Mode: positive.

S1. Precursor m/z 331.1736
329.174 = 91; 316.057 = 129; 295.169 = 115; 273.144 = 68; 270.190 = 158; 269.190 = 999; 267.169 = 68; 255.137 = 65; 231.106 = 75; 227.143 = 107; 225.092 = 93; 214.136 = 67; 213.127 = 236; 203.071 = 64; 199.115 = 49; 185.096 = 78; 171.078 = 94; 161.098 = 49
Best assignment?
Ion formula probably C16H27O7+. The call may need more than this one scan. Some main peaks are unassigned, so the spectrum may be mixed. It comes off at 615 s.

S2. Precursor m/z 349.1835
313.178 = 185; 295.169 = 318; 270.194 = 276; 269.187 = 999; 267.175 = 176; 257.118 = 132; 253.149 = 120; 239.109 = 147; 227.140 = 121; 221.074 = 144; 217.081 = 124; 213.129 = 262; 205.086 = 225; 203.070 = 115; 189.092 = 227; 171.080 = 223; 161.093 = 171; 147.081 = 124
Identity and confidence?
Ion formula probably C16H29O8+. The call may need more than this one scan. Some main peaks are unassigned, so the spectrum may be mixed. It comes off at 615 s.

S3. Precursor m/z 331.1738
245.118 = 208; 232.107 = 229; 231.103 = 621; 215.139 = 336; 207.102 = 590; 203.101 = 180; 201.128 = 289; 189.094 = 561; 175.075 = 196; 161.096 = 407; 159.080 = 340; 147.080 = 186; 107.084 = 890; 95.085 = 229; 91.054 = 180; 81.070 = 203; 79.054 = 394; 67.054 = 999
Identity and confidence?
Ion formula probably C16H27O7+. The call may need more than this one scan. It comes off at 634 s.

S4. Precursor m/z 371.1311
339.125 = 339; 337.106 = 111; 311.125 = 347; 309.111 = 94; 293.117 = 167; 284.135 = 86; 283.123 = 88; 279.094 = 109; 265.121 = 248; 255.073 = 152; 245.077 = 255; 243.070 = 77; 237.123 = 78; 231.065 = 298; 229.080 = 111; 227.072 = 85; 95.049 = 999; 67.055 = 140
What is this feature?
Likely metal adduct ion. It comes off at 722 s.

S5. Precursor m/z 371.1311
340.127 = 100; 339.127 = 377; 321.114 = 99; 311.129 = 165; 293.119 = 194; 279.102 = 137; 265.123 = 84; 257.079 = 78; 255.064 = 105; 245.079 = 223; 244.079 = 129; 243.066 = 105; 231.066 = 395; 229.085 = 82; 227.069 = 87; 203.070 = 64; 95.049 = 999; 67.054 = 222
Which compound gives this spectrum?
Ion formula probably C18H19N4O5+. It comes off at 724 s.

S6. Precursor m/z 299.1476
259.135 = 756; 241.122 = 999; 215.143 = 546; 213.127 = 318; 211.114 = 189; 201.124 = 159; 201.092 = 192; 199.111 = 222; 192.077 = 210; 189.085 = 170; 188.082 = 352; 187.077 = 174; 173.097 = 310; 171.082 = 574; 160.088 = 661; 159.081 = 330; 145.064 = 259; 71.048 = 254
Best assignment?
Probably not a sample metabolite as such: calcium adduct ion, CaC12H28O4Na+. It comes off at 736 s.

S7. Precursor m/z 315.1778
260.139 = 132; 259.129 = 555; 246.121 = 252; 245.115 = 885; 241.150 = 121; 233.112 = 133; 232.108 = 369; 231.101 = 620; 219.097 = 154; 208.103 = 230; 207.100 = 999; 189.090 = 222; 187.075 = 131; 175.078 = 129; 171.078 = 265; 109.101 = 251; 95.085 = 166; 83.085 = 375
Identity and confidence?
Likely metal adduct ion. It comes off at 745 s.

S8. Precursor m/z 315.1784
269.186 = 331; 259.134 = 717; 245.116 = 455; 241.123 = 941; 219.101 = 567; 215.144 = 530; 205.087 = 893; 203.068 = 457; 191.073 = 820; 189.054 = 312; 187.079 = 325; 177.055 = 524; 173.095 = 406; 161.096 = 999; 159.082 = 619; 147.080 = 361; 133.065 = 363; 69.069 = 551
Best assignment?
Probably not a sample metabolite as such: calcium adduct ion, CaC13H32O4Na+. It comes off at 763 s.

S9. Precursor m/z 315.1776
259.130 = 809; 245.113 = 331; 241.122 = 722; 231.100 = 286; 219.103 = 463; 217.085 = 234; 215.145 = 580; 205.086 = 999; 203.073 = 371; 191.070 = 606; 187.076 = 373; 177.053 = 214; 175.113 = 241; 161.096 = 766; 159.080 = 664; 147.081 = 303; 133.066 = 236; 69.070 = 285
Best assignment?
Probably not a sample metabolite as such: calcium adduct ion, CaC13H32O4Na+. It comes off at 764 s.

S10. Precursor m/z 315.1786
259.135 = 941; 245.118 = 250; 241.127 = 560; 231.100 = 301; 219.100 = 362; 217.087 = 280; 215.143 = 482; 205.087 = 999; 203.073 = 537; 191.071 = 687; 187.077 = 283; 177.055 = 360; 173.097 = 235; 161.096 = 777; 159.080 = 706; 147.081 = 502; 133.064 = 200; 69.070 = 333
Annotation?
Probably not a sample metabolite as such: calcium adduct ion, CaC13H32O4Na+. It comes off at 765 s.

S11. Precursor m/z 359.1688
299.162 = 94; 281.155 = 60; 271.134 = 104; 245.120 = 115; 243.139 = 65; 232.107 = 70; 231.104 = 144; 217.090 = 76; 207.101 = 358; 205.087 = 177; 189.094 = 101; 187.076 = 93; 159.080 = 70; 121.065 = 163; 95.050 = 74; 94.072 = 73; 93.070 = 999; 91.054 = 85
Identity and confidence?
Probably not a sample metabolite as such: calcium adduct ion, CaC17H32O3Cl+. It comes off at 771 s.

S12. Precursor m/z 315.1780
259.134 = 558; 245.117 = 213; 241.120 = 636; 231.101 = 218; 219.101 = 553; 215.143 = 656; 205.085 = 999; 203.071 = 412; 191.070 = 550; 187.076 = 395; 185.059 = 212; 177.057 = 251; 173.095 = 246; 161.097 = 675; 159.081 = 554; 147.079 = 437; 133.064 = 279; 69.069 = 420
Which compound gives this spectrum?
Probably not a sample metabolite as such: calcium adduct ion, CaC13H32O4Na+. It comes off at 787 s.

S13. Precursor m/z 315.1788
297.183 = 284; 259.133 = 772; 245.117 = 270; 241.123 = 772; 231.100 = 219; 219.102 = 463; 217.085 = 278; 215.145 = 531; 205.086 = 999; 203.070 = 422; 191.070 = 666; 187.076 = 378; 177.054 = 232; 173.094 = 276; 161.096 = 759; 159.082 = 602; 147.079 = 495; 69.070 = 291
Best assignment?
Probably not a sample metabolite as such: calcium adduct ion, CaC13H32O4Na+. It comes off at 788 s.

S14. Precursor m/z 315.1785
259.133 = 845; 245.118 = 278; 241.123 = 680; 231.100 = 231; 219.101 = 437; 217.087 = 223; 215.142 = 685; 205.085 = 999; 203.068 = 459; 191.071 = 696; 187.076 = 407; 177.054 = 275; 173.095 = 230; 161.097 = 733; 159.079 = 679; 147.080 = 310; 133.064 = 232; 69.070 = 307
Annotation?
Probably not a sample metabolite as such: calcium adduct ion, CaC13H32O4Na+. It comes off at 789 s.

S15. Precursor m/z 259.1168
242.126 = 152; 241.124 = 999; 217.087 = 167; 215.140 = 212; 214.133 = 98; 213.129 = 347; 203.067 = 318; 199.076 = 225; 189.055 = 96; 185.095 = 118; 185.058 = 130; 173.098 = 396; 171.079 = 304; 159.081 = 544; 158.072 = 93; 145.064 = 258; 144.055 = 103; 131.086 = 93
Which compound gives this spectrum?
Probably not a sample metabolite as such: calcium adduct ion, CaC11H23O4+. It comes off at 789 s.

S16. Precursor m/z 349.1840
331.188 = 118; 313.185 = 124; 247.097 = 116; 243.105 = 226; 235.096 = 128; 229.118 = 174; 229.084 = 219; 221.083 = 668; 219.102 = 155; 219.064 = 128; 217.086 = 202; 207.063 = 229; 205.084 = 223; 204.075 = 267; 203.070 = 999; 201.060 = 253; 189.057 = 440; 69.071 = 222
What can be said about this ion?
Ion formula probably C17H25N4O4+. The call may need more than this one scan. It comes off at 837 s.

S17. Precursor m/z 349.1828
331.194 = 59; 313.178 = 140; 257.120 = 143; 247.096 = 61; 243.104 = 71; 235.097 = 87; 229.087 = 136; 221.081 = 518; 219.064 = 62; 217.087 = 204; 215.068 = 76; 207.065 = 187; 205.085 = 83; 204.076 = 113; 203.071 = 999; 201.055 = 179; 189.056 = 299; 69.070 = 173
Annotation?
Ion formula probably C12H25N6O6+. The call may need more than this one scan. It comes off at 840 s.
Chance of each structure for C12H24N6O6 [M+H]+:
- COCN(CO)c1nc(N(CO)COC)nc(N(CO)COC)n1: 0.18
- COCN(CO)c1nc(N(CO)CO)nc(N(COC)COC)n1: 0.14
- none of these: 0.68

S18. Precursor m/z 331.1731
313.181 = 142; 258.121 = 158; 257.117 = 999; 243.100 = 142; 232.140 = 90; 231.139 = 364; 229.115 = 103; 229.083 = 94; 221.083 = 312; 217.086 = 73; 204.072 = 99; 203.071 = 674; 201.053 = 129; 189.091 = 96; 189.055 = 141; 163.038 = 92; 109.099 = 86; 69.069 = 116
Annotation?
Ion formula probably C16H27O7+. The call may need more than this one scan. Some main peaks are unassigned, so the spectrum may be mixed. It comes off at 843 s.

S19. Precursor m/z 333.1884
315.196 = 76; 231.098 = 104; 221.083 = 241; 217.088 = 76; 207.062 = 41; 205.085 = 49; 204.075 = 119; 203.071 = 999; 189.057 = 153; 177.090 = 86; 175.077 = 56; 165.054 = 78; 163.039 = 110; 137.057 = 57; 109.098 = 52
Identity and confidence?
Likely metal adduct ion. It comes off at 856 s.

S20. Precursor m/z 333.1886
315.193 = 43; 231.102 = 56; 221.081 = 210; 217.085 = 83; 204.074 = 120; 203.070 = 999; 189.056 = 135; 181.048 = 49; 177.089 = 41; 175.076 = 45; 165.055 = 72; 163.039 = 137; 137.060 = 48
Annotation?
Likely metal adduct ion. It comes off at 857 s.

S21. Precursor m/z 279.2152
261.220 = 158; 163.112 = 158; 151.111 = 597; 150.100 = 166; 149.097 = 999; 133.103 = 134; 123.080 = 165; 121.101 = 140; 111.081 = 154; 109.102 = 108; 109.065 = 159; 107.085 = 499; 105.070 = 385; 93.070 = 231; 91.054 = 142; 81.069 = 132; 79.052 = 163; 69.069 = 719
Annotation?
Ion formula probably C14H31O5+. The call may need more than this one scan. It comes off at 858 s.

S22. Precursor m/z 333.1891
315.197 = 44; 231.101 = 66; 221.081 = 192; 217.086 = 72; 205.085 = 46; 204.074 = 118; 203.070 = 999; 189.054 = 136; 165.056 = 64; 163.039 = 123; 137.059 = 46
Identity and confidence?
Likely metal adduct ion. It comes off at 865 s.

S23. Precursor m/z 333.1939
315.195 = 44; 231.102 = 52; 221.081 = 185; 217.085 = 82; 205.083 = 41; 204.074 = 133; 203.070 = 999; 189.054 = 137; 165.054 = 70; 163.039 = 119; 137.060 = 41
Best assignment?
Likely metal adduct ion. It comes off at 865 s.

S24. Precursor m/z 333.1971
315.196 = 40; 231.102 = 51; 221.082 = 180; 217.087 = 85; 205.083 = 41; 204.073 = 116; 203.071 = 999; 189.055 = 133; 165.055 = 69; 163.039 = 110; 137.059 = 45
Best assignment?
Likely metal adduct ion. It comes off at 866 s.

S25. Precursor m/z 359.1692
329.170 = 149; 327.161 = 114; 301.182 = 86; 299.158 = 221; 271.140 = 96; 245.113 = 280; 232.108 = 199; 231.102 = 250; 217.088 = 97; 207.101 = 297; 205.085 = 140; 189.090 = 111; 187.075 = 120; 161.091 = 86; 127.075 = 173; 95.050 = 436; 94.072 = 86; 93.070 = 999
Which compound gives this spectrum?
Probably not a sample metabolite as such: calcium adduct ion, CaC17H32O3Cl+. It comes off at 873 s.

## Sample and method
Sample origin: Eremophila undulata
Acquired on: micrOTOF-Q II
Material: leaf extract
Setting: eremean
Phylogenetic clade: h14
Dataset: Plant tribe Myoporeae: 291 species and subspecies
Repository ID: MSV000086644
